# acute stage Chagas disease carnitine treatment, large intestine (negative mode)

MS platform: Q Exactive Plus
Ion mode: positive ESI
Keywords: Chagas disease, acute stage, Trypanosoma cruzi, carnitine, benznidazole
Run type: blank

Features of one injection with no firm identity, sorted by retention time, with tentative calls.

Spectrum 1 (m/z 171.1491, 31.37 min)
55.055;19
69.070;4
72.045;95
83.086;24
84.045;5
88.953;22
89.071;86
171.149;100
Likely formula C9H18N2O ([M+H]+, ion C9H19N2O+).
Fragment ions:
171.149 C9H19N2O+ precursor
89.071 C3H9N2O+
84.045 C4H6NO+
83.086 C6H11+
72.045 C3H6NO+
69.070 C5H9+
55.055 C4H7+
Ranked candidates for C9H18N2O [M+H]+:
3-Cyclohexyl-1,1-dimethylurea, CN(C)C(=O)NC1CCCCC1 (0.35)
something else (0.65)

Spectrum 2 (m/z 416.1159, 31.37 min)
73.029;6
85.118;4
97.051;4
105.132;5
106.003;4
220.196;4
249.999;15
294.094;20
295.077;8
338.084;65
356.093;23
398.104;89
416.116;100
Likely formula C15H23NO11 ([M+Na]+, ion C15H23NNaO11+).

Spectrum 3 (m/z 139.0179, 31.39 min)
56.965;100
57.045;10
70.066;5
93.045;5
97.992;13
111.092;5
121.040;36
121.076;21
No formula scored well. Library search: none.

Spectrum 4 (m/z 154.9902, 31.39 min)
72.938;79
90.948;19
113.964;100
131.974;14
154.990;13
Likely inorganic or metal-containing ion.

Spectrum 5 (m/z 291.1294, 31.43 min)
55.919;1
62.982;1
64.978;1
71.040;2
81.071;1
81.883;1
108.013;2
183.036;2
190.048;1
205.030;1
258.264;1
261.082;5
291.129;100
Likely Ethyltriphenylphosphonium, CC[P+](c1ccccc1)(c1ccccc1)c1ccccc1 (C20H20P, [M]+).

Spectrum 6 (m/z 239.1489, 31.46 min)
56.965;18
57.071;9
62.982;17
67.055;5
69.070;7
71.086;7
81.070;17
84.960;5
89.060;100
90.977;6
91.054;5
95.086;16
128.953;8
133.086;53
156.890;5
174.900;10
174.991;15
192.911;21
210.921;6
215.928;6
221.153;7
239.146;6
[M+H]+ of C10H22O6; probably pentaethylene glycol, OCCOCCOCCOCCOCCO or a near isomer. Likely class: Organooxygen compounds.
Fragment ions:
239.146 C10H23O6+ precursor
133.086 C6H13O3+
95.086 C7H11+
91.054 C7H7+
89.060 C4H9O2+
81.070 C6H9+
71.086 C5H11+
69.070 C5H9+
67.055 C5H7+
57.071 C4H9+
Ranked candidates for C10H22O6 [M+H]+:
pentaethylene glycol, OCCOCCOCCOCCOCCO (0.43)
something else (0.57)

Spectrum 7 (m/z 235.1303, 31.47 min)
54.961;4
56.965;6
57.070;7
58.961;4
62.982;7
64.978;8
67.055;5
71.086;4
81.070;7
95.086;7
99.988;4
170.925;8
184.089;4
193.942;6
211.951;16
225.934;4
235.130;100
Small ions: 95.086 C7H11+, 81.070 C6H9+, 71.086 C5H11+. No formula scored well. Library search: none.

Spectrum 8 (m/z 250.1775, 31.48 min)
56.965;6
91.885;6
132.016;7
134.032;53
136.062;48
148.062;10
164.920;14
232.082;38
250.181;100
Small ions: 148.062 C6H6N5+, 136.062 C5H6N5+. No formula scored well. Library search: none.

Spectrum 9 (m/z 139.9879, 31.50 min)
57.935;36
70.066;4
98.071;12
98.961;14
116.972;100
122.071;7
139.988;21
Likely inorganic or metal-containing ion. This scan alone may not settle the call.

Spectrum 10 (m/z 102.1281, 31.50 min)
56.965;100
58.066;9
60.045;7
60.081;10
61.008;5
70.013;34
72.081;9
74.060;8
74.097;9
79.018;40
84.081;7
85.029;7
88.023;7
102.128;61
Small ions: 74.097 C4H12N+, 72.081 C4H10N+. No formula scored well. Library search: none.

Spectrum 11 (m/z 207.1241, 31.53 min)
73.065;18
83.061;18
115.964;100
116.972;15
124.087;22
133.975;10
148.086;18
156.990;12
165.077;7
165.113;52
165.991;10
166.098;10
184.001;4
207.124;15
Ion formula C10H15N4O+; adduct and structure open.

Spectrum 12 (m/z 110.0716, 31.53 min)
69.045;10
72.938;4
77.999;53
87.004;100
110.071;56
Likely formula C5H7N3 ([M+H]+, ion C5H8N3+). Much of the strong signal is not assigned to this ion.

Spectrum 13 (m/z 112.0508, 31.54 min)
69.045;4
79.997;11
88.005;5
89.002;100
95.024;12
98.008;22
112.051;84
Ion formula probably C4H6N3O+. Much of the strong signal is not assigned to this ion.

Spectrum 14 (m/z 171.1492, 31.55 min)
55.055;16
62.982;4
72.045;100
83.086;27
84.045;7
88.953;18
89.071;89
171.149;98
Likely formula C9H18N2O ([M+H]+, ion C9H19N2O+).
Fragment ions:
171.149 C9H19N2O+ precursor
89.071 C3H9N2O+
84.045 C4H6NO+
83.086 C6H11+
72.045 C3H6NO+
55.055 C4H7+
Ranked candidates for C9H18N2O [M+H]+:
3-Cyclohexyl-1,1-dimethylurea, CN(C)C(=O)NC1CCCCC1 (0.35)
something else (0.65)

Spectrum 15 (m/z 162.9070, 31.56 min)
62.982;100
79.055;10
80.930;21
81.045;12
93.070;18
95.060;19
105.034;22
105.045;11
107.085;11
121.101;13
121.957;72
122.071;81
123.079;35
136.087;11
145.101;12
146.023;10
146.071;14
No formula scored well. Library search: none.

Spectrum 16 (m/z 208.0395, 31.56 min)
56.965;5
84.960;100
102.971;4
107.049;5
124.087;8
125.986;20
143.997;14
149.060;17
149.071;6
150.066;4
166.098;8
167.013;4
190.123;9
Likely inorganic or metal-containing ion.

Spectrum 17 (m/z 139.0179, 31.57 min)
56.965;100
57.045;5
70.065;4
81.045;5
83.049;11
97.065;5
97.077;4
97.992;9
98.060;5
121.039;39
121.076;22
No formula scored well. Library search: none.

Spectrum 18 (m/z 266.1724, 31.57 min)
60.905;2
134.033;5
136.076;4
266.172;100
Ion formula C13H25NNaO3+; adduct and structure open. This ion alone may not settle the call.

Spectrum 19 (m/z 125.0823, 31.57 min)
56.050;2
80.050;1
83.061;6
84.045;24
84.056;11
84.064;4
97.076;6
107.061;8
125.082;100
Small ions: 97.076 C5H9N2+, 84.056 C3H6N3+, 84.045 C4H6NO+, 83.061 C4H7N2+. No formula scored well. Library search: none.

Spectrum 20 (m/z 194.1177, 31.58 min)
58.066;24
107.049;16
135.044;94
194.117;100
Tentatively (4-carboxyphenyl)methyl-trimethylazanium, C[N+](C)(C)Cc1ccc(C(=O)O)cc1 (C11H16NO2, [M]+).
Fragment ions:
194.117 C11H16NO2+ precursor
135.044 C8H7O2+
107.049 C7H7O+
58.066 C3H8N+
Ranked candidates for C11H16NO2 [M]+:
(4-carboxyphenyl)methyl-trimethylazanium, C[N+](C)(C)Cc1ccc(C(=O)O)cc1 (0.58)
(3-carboxyphenyl)methyl-trimethylazanium, C[N+](C)(C)Cc1cccc(C(=O)O)c1 (0.06)
something else (0.36)

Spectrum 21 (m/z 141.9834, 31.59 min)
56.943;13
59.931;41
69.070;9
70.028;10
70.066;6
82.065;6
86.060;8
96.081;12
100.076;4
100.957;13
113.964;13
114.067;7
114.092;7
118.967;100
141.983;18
No formula scored well. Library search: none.

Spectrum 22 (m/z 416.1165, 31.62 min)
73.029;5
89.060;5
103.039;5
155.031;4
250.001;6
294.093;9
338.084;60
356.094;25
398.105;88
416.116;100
Likely formula C15H23NO11 ([M+Na]+, ion C15H23NNaO11+).
Fragment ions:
416.116 C15H23NNaO11+ precursor
398.105 C15H21NNaO10+
338.084 C13H17NNaO8+
155.031 C5H8NaO4+
103.039 C4H7O3+
89.060 C4H9O2+
73.029 C3H5O2+
Ranked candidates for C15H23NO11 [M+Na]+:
CC(=O)NC1C(O)CC(O)(C(=O)O)OC1C(OC(C)=O)C(O)COC(C)=O (0.13)
CC(=O)NC1C(O)CC(O)(C(=O)O)OC1C(O)C(COC(C)=O)OC(C)=O (0.08)
CC(=O)NC(C(O)CC(=O)C(=O)O)C(O)C(OC(C)=O)C(O)COC(C)=O (0.04)
CC(=O)NC1C(OC(C)=O)CC(O)(C(=O)O)OC1C(O)C(O)COC(C)=O (in silico) (0.03)
something else (0.72)
